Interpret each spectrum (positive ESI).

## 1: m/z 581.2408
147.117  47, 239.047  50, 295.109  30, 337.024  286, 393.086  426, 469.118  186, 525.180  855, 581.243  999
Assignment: Neutral losses: C4H8 to 525.180. By mass alone: 147.117 C11H15+. Ranked ion formulas (unconfirmed): C23H42NaO15+, score 0.23; C29H43O8P2+, score 0.17. RT 22.9 min.

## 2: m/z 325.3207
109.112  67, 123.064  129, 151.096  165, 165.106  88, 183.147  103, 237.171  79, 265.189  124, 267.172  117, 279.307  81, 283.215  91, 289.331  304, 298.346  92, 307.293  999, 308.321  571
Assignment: Best ion formula, uncertain: C20H41N2O+. This scan alone may not settle the call. RT 23.2 min.

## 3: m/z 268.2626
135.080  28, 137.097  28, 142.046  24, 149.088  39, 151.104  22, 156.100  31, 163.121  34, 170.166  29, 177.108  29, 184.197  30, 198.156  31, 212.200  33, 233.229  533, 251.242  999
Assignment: Composition C17H34NO+; not identified further. This scan alone may not settle the call. Much of the strong signal is not assigned to this ion. RT 23.2 min.

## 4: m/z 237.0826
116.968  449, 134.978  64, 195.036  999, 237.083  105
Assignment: Probably not a sample metabolite as such: calcium adduct ion, CaC8H21O3S+. RT 23.4 min.

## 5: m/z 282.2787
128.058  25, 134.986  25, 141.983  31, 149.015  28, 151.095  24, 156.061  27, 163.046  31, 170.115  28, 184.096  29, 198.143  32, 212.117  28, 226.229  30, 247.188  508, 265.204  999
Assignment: Composition C18H36NO+; not identified further. This scan alone may not settle the call. Much of the strong signal is not assigned to this ion. RT 23.6 min.

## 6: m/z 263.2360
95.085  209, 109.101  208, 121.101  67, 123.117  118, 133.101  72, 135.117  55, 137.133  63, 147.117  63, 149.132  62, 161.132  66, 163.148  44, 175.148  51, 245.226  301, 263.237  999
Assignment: Neutral losses: H2O to 245.226. Peaks explained: 245.226 C18H29+, 109.101 C8H13+, 95.085 C7H11+. Composition C18H31O+; not identified further. RT 23.6 min.

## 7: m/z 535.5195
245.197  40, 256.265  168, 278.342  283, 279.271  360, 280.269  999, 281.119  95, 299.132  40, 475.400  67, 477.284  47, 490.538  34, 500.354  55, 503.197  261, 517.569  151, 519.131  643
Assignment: Best ion formula, uncertain: C34H67N2O2+. This scan alone may not settle the call. Much of the strong signal is not assigned to this ion. RT 23.7 min.

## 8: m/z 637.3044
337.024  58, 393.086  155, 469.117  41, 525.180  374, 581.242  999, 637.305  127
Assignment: Neutral losses: C4H8 to 581.242. Ranked ion formulas (unconfirmed): C29H49O15+, score 0.88. If right, neutral C29H48O15, [M+H]+. RT 23.8 min.

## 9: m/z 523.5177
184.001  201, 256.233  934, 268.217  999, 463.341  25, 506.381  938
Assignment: Best ion formula, uncertain: C33H67N2O2+. This scan alone may not settle the call. Much of the strong signal is not assigned to this ion. RT 23.9 min.

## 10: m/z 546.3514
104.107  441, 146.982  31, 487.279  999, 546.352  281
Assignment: Neutral losses: C3H9N to 487.279. Probably LPC 18:0, C26H54NO7P, as [M+Na]+. RT 23.9 min.

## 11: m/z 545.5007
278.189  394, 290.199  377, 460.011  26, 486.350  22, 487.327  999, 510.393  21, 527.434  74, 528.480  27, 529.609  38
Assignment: Best ion formula, uncertain: C33H66N2NaO2+. Another ion of the same compound would help confirm this. Much of the strong signal is not assigned to this ion. RT 24.0 min.

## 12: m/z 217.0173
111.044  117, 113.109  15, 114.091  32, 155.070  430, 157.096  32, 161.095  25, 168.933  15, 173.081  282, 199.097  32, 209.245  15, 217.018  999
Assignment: By mass alone: 111.044 C6H7O2+. RT 24.0 min.

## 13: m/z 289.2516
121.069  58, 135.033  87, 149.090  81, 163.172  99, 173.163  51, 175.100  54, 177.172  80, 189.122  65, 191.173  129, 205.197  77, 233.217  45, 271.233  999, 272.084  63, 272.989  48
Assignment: Composition C20H33O+; not identified further. This scan alone may not settle the call. Much of the strong signal is not assigned to this ion. RT 24.1 min.

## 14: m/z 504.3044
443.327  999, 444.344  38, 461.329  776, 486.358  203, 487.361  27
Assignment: Best ion formula, uncertain: C23H48NNaO7P+. This scan alone may not settle the call. Much of the strong signal is not assigned to this ion. RT 24.3 min.

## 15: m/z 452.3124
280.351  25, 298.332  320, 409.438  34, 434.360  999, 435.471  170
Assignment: Composition C22H47NO6P+; not identified further. This scan alone may not settle the call. Much of the strong signal is not assigned to this ion. RT 24.3 min.

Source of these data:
Sample origin: Homo sapiens
MS platform: LTQ Orbitrap Velos
Material: Calu-3 2B4 cells
Treatment: icMERS-CoV infection
Time: 7 hours
Method: lipidomics, positive mode
Data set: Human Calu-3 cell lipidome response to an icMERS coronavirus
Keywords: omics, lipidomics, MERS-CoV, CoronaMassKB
